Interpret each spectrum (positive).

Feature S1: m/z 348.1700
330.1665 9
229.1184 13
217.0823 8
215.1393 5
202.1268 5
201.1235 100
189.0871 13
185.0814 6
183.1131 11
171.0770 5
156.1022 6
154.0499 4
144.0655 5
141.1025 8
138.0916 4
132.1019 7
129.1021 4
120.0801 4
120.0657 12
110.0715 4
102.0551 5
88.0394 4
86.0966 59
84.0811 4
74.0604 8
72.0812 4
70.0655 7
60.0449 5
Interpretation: Small ions: 120.0657 C4H10NO3+, 86.0966 C5H12N+, 74.0604 C3H8NO+, 70.0655 C4H8N+, 60.0449 C2H6NO+. Commonly read as 86.0966 (leucine or isoleucine immonium), though other structures fit. Formula: undetermined. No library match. Retention time: 0.6 min.

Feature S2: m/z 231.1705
231.1707 5 C11H23N2O3+ precursor
185.1650 3
173.0811 3
132.1019 3
118.0863 2
117.0741 1
116.0706 2
87.0998 3
86.0966 100 C5H12N+
85.0286 14 C4H5O2+
72.0811 34 C4H10N+
70.0655 1
69.0703 3
60.0813 1
55.0548 1
Interpretation: Tentatively H-Ile-Val-OH, CCC(C)C(N)C(=O)NC(C(=O)O)C(C)C or a related isomer (C11H22N2O3, [M+H]+). Likely class: Carboxylic acids and derivatives. Retention time: 0.7 min.
Possible structures for C11H22N2O3 [M+H]+ (probability): H-Ile-Val-OH, CCC(C)C(N)C(=O)NC(C(=O)O)C(C)C 51% | Leucylvaline, CC(C)CC(N)C(=O)NC(C(=O)O)C(C)C 6% | other 43%

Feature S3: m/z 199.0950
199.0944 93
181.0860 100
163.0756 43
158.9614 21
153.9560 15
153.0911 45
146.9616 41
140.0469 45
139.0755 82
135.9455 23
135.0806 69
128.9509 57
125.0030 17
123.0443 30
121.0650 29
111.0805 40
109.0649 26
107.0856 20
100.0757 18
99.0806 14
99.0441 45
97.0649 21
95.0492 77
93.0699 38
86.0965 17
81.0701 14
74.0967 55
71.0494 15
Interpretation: Small ions: 107.0856 C8H11+, 93.0699 C7H9+, 81.0701 C6H9+, 71.0494 C4H7O+. Formula: undetermined. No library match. Retention time: 0.7 min.

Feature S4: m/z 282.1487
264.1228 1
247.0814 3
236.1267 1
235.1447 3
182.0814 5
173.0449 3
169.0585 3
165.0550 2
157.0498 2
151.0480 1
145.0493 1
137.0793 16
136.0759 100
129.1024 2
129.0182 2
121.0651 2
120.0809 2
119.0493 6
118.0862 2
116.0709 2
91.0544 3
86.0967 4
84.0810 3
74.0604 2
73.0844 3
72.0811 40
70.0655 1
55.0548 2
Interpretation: Formula candidates: C18H20NO2+ 0.54. The first would be C18H19NO2 as [M+H]+. If C18H20NO2+: assigned ions: 136.0759 C8H10NO+, 119.0493 C8H7O+, 72.0811 C4H10N+. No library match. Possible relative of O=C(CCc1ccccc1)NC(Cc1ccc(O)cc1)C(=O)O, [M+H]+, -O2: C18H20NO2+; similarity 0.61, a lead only. Retention time: 0.7 min.

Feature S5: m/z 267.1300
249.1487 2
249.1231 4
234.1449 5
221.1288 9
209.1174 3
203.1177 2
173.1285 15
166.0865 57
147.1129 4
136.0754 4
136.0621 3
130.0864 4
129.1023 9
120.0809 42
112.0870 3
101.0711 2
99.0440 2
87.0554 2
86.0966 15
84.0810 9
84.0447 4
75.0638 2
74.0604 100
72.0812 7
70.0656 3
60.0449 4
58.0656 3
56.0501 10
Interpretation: Small ions: 86.0966 C5H12N+, 84.0810 C5H10N+, 74.0604 C3H8NO+, 72.0812 C4H10N+, 56.0501 C3H6N+. Formula: undetermined. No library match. Retention time: 0.7 min.

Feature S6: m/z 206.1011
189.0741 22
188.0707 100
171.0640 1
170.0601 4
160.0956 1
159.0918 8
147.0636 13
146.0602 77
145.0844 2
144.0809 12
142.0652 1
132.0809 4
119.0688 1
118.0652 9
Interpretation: [M+H]+ of C11H12N2O2, probably Tryptophan, NC(Cc1c[nH]c2ccccc12)C(=O)O. Likely class: Indoles and derivatives. What was isolated is the M+1 isotope of that ion. Retention time: 0.7 min.

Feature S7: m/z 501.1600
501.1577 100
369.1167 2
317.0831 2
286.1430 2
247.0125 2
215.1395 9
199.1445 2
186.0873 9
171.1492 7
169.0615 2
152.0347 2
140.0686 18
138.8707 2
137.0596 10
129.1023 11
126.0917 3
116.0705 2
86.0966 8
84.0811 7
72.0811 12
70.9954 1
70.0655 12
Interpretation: Losses from the precursor: C5H8O4 to 369.1167. Small ions: 126.0917 C7H12NO+, 116.0705 C5H10NO2+, 86.0966 C5H12N+, 84.0811 C5H10N+, 72.0811 C4H10N+, 70.0655 C4H8N+. Commonly read as 86.0966 (leucine or isoleucine immonium), 84.0811 (lysine or pipecolate immonium), 70.0655 (proline immonium), though other structures fit. Formula: undetermined. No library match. Retention time: 0.7 min.

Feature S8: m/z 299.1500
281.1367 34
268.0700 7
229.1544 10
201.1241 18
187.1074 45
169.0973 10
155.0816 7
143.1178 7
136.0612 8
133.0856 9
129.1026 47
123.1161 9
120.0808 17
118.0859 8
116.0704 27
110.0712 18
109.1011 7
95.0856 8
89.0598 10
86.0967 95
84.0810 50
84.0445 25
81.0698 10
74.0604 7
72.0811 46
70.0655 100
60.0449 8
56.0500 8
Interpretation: Formula candidates: C16H19N4O2+ 0.58. The first would be C16H18N4O2 as [M+H]+. If C16H19N4O2+: assigned ions: 169.0973 C8H13N2O2+, 155.0816 C7H11N2O2+, 129.1026 C6H13N2O+, 123.1161 C9H15+, 120.0808 C8H10N+, 118.0859 C5H12NO2+, 116.0704 C5H10NO2+, 110.0712 C5H8N3+, 109.1011 C8H13+, 95.0856 C7H11+, 86.0967 C5H12N+, 84.0810 C5H10N+, 84.0445 C4H6NO+, 81.0698 C6H9+, 74.0604 C3H8NO+, 72.0811 C4H10N+, 70.0655 C4H8N+, 60.0449 C2H6NO+, 56.0500 C3H6N+. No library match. Retention time: 0.7 min.

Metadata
Source: Homo sapiens
Acquired on: Q Exactive
Extract: ethanol-water (9:1)
Method: C18 positive ESI, Q Exactive
Material: vagina
Clinical group: healthy
Title: Amerindians UrbanizationGradient
MassIVE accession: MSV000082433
